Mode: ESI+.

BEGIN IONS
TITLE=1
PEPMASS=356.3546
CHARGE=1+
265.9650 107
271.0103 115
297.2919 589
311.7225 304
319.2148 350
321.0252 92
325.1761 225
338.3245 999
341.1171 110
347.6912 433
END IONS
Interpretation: Best ion formula, uncertain: C22H46NO2+. Some main peaks are unassigned, so the spectrum may be mixed. Retention time: 67 s.

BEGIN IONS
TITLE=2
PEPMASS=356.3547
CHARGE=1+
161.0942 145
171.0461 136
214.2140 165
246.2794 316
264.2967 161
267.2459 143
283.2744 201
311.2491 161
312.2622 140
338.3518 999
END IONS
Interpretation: Best ion formula, uncertain: C22H46NO2+. Some main peaks are unassigned, so the spectrum may be mixed. Retention time: 89 s.

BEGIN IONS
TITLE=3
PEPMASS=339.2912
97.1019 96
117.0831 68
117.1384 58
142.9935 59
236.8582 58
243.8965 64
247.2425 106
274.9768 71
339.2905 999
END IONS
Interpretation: Ion C21H39O3+, likely [M+H]+ of C21H38O3; structure open. Retention time: 32 s.

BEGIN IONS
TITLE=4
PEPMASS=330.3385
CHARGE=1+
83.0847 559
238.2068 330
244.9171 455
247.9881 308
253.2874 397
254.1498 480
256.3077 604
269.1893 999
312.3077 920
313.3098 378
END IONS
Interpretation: Composition C20H44NO2+; not identified further. Some main peaks are unassigned, so the spectrum may be mixed. Retention time: 26 s.

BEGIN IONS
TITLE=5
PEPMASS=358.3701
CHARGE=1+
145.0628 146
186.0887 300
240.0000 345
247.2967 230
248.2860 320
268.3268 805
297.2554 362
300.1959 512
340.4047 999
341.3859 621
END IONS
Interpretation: Best ion formula, uncertain: C22H48NO2+. A better scan would help confirm this. Some main peaks are unassigned, so the spectrum may be mixed. Retention time: 48 s.

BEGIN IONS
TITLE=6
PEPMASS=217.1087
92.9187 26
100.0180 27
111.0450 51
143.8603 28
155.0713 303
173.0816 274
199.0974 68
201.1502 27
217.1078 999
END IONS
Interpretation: Mass differences fit H2O to 199.0974. Formula candidates: C10H17O5+ 0.87. If right, neutral C10H16O5, [M+H]+. Under C10H17O5+: peaks explained: 199.0974 C10H15O4+, 173.0816 C8H13O4+, 155.0713 C8H11O3+, 111.0450 C6H7O2+. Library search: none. Retention time: 28 s.

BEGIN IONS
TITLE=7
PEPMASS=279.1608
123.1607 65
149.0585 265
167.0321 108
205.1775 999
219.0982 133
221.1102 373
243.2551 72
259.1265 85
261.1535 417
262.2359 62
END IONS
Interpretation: Best ion formula, uncertain: C16H23O4+. This spectrum alone may not be enough to confirm it. Some main peaks are unassigned, so the spectrum may be mixed. Retention time: 42 s.

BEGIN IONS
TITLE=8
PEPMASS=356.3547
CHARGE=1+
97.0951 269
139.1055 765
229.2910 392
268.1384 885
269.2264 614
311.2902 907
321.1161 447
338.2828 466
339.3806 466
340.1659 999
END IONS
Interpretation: Best ion formula, uncertain: C22H46NO2+. Some main peaks are unassigned, so the spectrum may be mixed. Retention time: 56 s.

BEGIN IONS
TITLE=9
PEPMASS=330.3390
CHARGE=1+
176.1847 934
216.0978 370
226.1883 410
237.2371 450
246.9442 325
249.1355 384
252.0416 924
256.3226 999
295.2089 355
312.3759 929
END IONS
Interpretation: Best ion formula, uncertain: C20H44NO2+. A better scan would help confirm this. Some main peaks are unassigned, so the spectrum may be mixed. Retention time: 4 s.

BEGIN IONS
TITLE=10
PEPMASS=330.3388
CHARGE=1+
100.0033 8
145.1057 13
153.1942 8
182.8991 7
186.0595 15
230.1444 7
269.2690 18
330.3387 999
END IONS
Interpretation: Best ion formula, uncertain: C20H44NO2+. A better scan would help confirm this. Retention time: 69 s.

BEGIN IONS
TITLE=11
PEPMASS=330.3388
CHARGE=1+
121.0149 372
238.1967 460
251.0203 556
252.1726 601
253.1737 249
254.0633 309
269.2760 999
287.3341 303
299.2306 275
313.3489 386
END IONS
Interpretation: Best ion formula, uncertain: C20H44NO2+. Some main peaks are unassigned, so the spectrum may be mixed. Retention time: 36 s.

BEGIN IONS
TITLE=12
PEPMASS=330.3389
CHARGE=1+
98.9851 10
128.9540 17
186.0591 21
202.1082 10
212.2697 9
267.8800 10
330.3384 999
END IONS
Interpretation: Best ion formula, uncertain: C20H44NO2+. Retention time: 80 s.

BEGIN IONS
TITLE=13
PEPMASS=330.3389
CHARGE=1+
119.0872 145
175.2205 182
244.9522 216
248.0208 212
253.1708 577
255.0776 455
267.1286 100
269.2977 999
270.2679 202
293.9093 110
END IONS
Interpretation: Best ion formula, uncertain: C20H44NO2+. A better scan would help confirm this. Some main peaks are unassigned, so the spectrum may be mixed. Retention time: 47 s.

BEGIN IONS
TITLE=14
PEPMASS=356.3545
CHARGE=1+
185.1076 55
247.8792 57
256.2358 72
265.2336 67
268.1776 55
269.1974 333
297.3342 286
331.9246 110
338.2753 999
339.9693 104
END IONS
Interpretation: Best ion formula, uncertain: C22H46NO2+. Some main peaks are unassigned, so the spectrum may be mixed. Retention time: 78 s.

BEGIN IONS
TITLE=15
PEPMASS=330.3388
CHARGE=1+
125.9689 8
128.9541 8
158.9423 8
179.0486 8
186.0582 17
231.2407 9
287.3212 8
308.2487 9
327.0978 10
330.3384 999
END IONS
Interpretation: Best ion formula, uncertain: C20H44NO2+. Retention time: 36 s.

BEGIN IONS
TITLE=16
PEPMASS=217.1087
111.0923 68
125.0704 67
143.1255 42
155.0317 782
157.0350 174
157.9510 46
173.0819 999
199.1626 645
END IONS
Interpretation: Fragments with one fitting formula: 173.0819 C8H13O4+. No formula scored well. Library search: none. Retention time: 29 s.

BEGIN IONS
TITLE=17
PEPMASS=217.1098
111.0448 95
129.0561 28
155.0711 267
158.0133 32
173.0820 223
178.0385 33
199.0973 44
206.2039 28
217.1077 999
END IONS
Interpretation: Fragments with one fitting formula: 173.0820 C8H13O4+, 155.0711 C8H11O3+, 111.0448 C6H7O2+. No formula scored well. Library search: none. Retention time: 72 s.

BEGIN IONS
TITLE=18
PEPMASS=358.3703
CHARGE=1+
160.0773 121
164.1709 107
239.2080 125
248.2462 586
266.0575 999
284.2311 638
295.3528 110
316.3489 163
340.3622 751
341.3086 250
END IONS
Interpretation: Best ion formula, uncertain: C22H48NO2+. Some main peaks are unassigned, so the spectrum may be mixed. Retention time: 70 s.

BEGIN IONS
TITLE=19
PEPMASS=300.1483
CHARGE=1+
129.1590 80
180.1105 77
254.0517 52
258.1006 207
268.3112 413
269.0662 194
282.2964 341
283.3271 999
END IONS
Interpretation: Best ion formula, uncertain: C14H23ClN3O2+. A better scan would help confirm this. Some main peaks are unassigned, so the spectrum may be mixed. Retention time: 77 s.

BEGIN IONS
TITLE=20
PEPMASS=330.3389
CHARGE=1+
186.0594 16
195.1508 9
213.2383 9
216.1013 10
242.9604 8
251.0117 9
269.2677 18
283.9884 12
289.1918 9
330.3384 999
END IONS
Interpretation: Best ion formula, uncertain: C20H44NO2+. A better scan would help confirm this. Retention time: 47 s.

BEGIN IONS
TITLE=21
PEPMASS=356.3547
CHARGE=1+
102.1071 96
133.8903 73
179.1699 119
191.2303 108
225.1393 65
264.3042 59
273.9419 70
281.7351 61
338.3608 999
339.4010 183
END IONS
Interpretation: Best ion formula, uncertain: C22H46NO2+. Some main peaks are unassigned, so the spectrum may be mixed. Retention time: 24 s.

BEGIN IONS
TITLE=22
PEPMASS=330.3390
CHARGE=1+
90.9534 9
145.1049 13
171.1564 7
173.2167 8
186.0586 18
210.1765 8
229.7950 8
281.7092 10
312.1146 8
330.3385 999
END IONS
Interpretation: Composition C20H44NO2+; not identified further. A better scan would help confirm this. Retention time: 4 s.

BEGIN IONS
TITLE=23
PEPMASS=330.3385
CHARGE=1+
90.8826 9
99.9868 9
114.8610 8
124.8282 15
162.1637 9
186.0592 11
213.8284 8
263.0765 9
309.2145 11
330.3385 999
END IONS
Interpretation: Best ion formula, uncertain: C20H44NO2+. Retention time: 25 s.

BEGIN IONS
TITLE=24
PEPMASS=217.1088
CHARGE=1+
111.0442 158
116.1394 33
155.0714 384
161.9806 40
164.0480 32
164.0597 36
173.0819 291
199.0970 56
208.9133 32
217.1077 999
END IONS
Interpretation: Formula candidates: C10H17O5+ 0.78. If right, neutral C10H16O5, [M+H]+. Under C10H17O5+: fragment formulas: 199.0970 C10H15O4+, 173.0819 C8H13O4+, 155.0714 C8H11O3+, 111.0442 C6H7O2+. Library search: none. Retention time: 51 s.

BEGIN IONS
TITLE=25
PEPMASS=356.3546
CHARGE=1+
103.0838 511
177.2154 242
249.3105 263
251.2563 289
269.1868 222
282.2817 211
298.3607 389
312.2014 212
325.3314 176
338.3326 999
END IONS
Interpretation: Best ion formula, uncertain: C22H46NO2+. Some main peaks are unassigned, so the spectrum may be mixed. Retention time: 13 s.

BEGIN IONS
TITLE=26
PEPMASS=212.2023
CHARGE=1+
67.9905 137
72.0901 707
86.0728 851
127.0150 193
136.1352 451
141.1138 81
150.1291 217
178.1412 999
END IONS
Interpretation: Ion C13H26NO+, likely [M+H]+ of C13H25NO; structure open. Some main peaks are unassigned, so the spectrum may be mixed. Retention time: 80 s.

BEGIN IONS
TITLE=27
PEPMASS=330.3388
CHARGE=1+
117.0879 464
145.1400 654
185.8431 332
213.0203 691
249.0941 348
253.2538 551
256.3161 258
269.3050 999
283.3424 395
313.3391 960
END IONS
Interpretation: Best ion formula, uncertain: C20H44NO2+. Some main peaks are unassigned, so the spectrum may be mixed. Retention time: 70 s.

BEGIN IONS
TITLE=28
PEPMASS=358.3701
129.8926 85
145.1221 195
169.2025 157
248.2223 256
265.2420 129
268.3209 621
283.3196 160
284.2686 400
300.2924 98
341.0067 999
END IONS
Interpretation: Best ion formula, uncertain: C22H48NO2+. Some main peaks are unassigned, so the spectrum may be mixed. Retention time: 27 s.

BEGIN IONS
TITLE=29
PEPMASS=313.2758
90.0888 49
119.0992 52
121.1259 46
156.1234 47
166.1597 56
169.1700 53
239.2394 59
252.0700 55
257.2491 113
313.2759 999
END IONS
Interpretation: Composition C19H37O3+; not identified further. Retention time: 43 s.

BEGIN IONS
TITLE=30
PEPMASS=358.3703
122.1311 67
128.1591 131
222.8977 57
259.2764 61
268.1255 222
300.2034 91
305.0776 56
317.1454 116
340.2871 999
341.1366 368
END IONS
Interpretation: Best ion formula, uncertain: C22H48NO2+. A better scan would help confirm this. Some main peaks are unassigned, so the spectrum may be mixed. Retention time: 16 s.

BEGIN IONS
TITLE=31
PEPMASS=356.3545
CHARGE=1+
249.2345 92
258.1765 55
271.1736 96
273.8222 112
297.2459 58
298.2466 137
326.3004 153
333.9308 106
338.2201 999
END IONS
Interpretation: Best ion formula, uncertain: C22H46NO2+. Some main peaks are unassigned, so the spectrum may be mixed. Retention time: 45 s.

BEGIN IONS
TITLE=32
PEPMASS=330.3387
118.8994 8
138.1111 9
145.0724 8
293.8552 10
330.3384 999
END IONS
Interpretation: Best ion formula, uncertain: C20H44NO2+. Retention time: 58 s.

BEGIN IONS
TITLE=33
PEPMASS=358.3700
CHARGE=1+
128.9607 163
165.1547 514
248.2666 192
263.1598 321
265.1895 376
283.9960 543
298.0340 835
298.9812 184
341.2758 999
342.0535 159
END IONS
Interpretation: Best ion formula, uncertain: C22H48NO2+. Some main peaks are unassigned, so the spectrum may be mixed. Retention time: 81 s.

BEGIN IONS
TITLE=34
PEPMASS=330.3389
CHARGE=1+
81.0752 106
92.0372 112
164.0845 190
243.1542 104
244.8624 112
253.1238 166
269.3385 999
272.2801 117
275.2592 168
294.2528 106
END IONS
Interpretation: Best ion formula, uncertain: C20H44NO2+. A better scan would help confirm this. Some main peaks are unassigned, so the spectrum may be mixed. Retention time: 15 s.

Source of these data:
Sample origin: Homo sapiens
Instrument: LTQ Orbitrap Velos
Preparation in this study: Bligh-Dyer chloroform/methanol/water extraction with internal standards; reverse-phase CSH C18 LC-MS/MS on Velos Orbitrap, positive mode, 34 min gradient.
Strain: HEK293T
Material: cells
Treatment: viral protein NSP9 plasmid
Time: 48 h
Project: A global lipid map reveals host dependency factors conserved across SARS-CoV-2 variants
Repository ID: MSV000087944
